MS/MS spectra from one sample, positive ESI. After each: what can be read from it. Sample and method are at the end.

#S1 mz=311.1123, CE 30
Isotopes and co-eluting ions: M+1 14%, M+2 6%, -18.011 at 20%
- vs, over 50%: 119.0492 [C8H7O+]
- m, 5 to 20%: 111.0442 [C6H7O2+], 120.0525, 123.0804 [C8H11O+], 129.0545 [C6H9O3+], 195.1376 [C12H19O2+]
- w, up to 5%: 83.0497, 109.1014 [C8H13+], 113.0600, 123.1168, 125.0961
Interpretation: Ion formula probably C15H19O7+. Confidence 0.60. It comes off at 145 s.

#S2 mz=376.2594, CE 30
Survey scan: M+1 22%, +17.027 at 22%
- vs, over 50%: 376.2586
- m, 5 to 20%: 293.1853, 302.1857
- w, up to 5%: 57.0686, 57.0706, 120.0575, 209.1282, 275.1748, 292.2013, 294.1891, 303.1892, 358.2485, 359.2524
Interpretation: Ion formula C21H34N3O3+; adduct and structure open. It comes off at 145 s.

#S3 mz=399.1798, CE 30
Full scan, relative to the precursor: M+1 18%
- vs, over 50%: 105.0701 [C8H9+], 119.0492 [C8H7O+]
- s, 20 to 50%: 119.0856 [C9H11+]
- m, 5 to 20%: 86.0605, 106.0735
- w, up to 5%: 58.0660, 99.0445 [C5H7O2+], 111.0441 [C6H7O2+], 121.0648, 129.0545, 371.0465
Interpretation: Likely formula C23H26O6 ([M+H]+, ion C23H27O6+). Confidence 0.78. It comes off at 150 s.

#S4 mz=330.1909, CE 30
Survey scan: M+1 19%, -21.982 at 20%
- vs, over 50%: 175.0152
- s, 20 to 50%: 81.0704 [C6H9+], 83.0496 [C5H7O+], 123.1168, 275.0673
- m, 5 to 20%: 55.0551 [C4H7+], 56.0503 [C3H6N+], 57.0707 [C4H9+], 69.0706 [C5H9+], 71.0498 [C4H7O+], 98.9845, 101.0600 [C5H9O2+], 115.0391 [C5H7O3+], 138.1275 [C9H16N+], 227.0463, 231.0776
- w, up to 5%: 58.0659 [C3H8N+], 109.1013 [C8H13+], 116.0707, 124.1201, 176.0185, 193.0258
Interpretation: Ion formula probably C16H28NO6+. Confidence 0.67. It comes off at 146 s.

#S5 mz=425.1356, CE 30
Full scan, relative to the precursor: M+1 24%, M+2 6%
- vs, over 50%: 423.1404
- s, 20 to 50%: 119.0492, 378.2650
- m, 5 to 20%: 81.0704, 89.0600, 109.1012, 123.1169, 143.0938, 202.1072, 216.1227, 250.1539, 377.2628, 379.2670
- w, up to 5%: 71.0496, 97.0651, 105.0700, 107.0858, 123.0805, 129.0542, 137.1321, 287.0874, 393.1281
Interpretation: Ion formula C22H26KO6+; adduct and structure open. Another ion of the same compound would help confirm this. Much of the strong signal is not assigned to this ion. It comes off at 146 s.

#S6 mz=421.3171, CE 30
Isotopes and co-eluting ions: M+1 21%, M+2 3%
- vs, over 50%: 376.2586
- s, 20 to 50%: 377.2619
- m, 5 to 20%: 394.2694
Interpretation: Ion formula probably C23H41N4O3+. It comes off at 150 s.

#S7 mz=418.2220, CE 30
- vs, over 50%: 105.0701 [C8H9+], 119.0491 [C8H7O+]
- s, 20 to 50%: 121.0647 [C8H9O+], 123.1168, 216.1227 [C10H18NO4+], 338.2317
- m, 5 to 20%: 106.0734, 119.0856 [C9H11+], 159.0650 [C7H11O4+], 195.1377 [C12H19O2+], 202.1069 [C9H16NO4+], 298.2010 [C16H28NO4+], 311.2080, 311.7100, 317.1143, 324.2162, 331.1298, 339.2348, 416.2267
- w, up to 5%: 69.0341 [C4H5O+], 129.0545 [C6H9O3+], 387.1917
Interpretation: Ion formula probably C23H32NO6+. A better scan would help confirm this. Confidence 0.72. The spectrum may be mixed. It comes off at 147 s.

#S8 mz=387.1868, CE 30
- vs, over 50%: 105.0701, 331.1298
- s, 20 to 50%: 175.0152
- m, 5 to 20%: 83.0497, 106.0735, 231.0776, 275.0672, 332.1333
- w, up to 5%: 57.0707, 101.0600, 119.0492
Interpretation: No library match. Formula: undetermined. By mass alone: 105.0701 C8H9+, 83.0497 C5H7O+. It comes off at 151 s.

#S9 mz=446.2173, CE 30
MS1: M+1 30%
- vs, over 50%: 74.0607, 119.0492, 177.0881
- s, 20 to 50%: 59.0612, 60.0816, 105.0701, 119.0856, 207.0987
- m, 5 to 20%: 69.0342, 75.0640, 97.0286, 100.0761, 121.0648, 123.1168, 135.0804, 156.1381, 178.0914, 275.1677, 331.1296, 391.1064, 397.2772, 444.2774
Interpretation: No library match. Formula: undetermined. By mass alone: 135.0804 C9H11O+, 121.0648 C8H9O+, 119.0856 C9H11+, 105.0701 C8H9+, 100.0761 C5H10NO+, 97.0286 C5H5O2+, 74.0607 C3H8NO+, 69.0342 C4H5O+. It comes off at 152 s.

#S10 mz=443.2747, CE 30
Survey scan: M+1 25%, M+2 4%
- vs, over 50%: 74.0607 [C3H8NO+]
- s, 20 to 50%: 156.1381 [C9H18NO+]
- m, 5 to 20%: 58.0660 [C3H8N+], 59.0612 [C2H7N2+], 100.0759 [C5H10NO+], 123.1168, 274.1642, 396.2735, 443.2741 [precursor]
- w, up to 5%: 56.0503, 72.0814, 75.0639, 105.0701 [C8H9+], 119.0492 [C8H7O+], 397.2767
Interpretation: Likely formula C22H38N2O7 ([M+H]+, ion C22H39N2O7+). Confidence 0.76. It comes off at 147 s.

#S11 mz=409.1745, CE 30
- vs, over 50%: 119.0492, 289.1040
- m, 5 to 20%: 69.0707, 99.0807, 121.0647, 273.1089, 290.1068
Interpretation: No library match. Formula: undetermined. By mass alone: 121.0647 C8H9O+, 99.0807 C6H11O+. The spectrum may be mixed. It comes off at 145 s.

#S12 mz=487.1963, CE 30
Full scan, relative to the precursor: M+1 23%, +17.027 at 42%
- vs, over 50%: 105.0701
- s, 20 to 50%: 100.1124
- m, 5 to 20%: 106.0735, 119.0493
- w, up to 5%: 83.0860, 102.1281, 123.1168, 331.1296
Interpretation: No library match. Formula: undetermined. By mass alone: 105.0701 C8H9+, 100.1124 C6H14N+. It comes off at 151 s.

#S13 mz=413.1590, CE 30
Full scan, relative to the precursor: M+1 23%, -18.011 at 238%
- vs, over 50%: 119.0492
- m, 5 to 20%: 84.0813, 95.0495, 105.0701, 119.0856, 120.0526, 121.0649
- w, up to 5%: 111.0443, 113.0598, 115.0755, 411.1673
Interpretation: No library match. Formula: undetermined. By mass alone: 121.0649 C8H9O+, 119.0856 C9H11+, 105.0701 C8H9+, 95.0495 C6H7O+, 84.0813 C5H10N+. It comes off at 148 s.

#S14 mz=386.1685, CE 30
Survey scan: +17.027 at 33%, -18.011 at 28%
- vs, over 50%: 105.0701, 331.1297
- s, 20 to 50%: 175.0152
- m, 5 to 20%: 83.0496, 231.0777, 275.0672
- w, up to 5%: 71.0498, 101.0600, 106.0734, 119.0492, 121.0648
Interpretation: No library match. Formula candidates: C18H25N3NaO5+, score 0.17. By mass alone: 105.0701 C8H9+, 83.0496 C5H7O+. It comes off at 152 s.

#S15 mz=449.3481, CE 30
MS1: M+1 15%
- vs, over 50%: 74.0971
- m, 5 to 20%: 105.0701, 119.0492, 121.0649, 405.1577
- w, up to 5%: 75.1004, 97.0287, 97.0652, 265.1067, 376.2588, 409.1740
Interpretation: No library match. Formula candidates: C25H45N4O3+, score 0.58. Top candidate: [M+H]+ of C25H44N4O3. Under C25H45N4O3+: fragment formulas: 121.0649 C8H9O+, 119.0492 C8H7O+, 105.0701 C8H9+, 74.0971 C4H12N+. It comes off at 148 s.

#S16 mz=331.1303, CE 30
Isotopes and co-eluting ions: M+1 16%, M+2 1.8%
- vs, over 50%: 123.1168, 175.0152
- s, 20 to 50%: 81.0704 [C6H9+], 83.0496 [C5H7O+], 331.1297 [precursor]
- m, 5 to 20%: 56.0503 [C3H6N+], 57.0707 [C4H9+], 58.0659 [C3H8N+], 69.0706 [C5H9+], 71.0498 [C4H7O+], 98.9845, 101.0600 [C5H9O2+], 109.1013 [C8H13+], 115.0391 [C5H7O3+], 116.0706 [C5H10NO2+], 124.1201, 138.1275 [C9H16N+], 176.0185, 193.0260 [C3H10N2NaO4S+], 227.0462 [C7H12N2NaO3S+], 231.0776 [C7H16N2NaO3S+], 275.0673 [C8H16N2NaO5S+ loss of C4H8]
Interpretation: Ion formula probably C12H24N2NaO5S+. This spectrum alone may not be enough to confirm it. Confidence 0.64. It comes off at 150 s.

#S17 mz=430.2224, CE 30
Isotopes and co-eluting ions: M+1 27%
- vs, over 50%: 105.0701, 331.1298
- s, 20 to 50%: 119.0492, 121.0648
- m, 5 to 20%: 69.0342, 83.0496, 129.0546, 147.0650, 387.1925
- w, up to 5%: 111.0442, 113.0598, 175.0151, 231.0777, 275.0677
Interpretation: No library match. Formula: undetermined. By mass alone: 129.0546 C6H9O3+, 121.0648 C8H9O+, 105.0701 C8H9+, 83.0496 C5H7O+, 69.0342 C4H5O+. It comes off at 149 s.

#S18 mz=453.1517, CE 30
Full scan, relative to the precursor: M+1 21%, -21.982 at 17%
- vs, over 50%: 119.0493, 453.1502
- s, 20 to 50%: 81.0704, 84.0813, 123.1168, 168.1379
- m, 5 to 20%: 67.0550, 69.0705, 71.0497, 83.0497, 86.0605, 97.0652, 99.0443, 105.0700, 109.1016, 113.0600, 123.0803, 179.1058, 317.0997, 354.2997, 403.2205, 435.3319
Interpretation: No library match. Formula candidates: C24H22N4NaO4+, score 0.24. By mass alone: 113.0600 C6H9O2+, 109.1016 C8H13+, 105.0700 C8H9+, 99.0443 C5H7O2+, 97.0652 C6H9O+, 86.0605 C4H8NO+, 84.0813 C5H10N+, 83.0497 C5H7O+, 81.0704 C6H9+, 71.0497 C4H7O+, 69.0705 C5H9+. It comes off at 150 s.

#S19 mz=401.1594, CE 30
- vs, over 50%: 105.0701 [C8H9+], 119.0492 [C8H7O+]
- s, 20 to 50%: 119.0856 [C9H11+]
- m, 5 to 20%: 106.0735, 121.0648 [C8H9O+]
- w, up to 5%: 69.0342 [C4H5O+], 111.0442, 120.0525, 120.0890
Interpretation: Likely formula C22H24O7 ([M+H]+, ion C22H25O7+). Confidence 0.77. The spectrum may be mixed. It comes off at 149 s.
Structure candidates for C22H24O7 [M+H]+, most likely first: Cc1ccc(C(=O)OC2OC3COC(c4ccc(C)cc4)OC3C(O)C2O)cc1 (7%); Cc1ccc(C2OC3COC(c4ccc(C=O)cc4)OC3C(C(O)CO)O2)cc1 (in silico) (6%); other (87%)

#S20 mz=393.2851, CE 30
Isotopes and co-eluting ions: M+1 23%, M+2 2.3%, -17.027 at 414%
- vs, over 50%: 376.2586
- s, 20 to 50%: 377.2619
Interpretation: Ion formula probably C21H37N4O3+. It comes off at 148 s.

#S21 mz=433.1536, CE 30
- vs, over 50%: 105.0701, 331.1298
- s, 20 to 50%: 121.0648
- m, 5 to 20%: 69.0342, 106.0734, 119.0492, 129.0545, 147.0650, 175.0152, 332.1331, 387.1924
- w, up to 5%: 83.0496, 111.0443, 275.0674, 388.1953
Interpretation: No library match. Formula: undetermined. By mass alone: 129.0545 C6H9O3+, 121.0648 C8H9O+, 105.0701 C8H9+, 69.0342 C4H5O+. The spectrum may be mixed. It comes off at 146 s.

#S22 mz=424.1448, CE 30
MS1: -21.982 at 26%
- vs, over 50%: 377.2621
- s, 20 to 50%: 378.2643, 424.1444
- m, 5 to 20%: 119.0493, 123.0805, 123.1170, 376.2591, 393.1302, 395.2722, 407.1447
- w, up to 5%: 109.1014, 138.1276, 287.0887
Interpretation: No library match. Formula: undetermined. By mass alone: 123.0805 C8H11O+. It comes off at 149 s.

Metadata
Species: Cricetulus griseus
Instrument: Thermo Q Exactive Orbitrap
Study design: Lipidomics of Golgi membrane from Chinese hamster ovary cells to detect short acyl chain phosphatidylcholines. The finding suggests how short phosphatidic acid and diacylglycerol could be generated for COPI vesicle fission. Only one run is present, so there is no comparison.
Sample metadata: extract: acidified chloroform/methanol (1:2); material: Golgi membrane from CHO cells; chromatography: Reversed phase; ACQUITY BEH C8 column (2.1 × 100 mm, 1.7 µm); Golgi membrane sample
Data set: Analysis of short chain phosphatidylcholine (PC) on the Golgi membrane
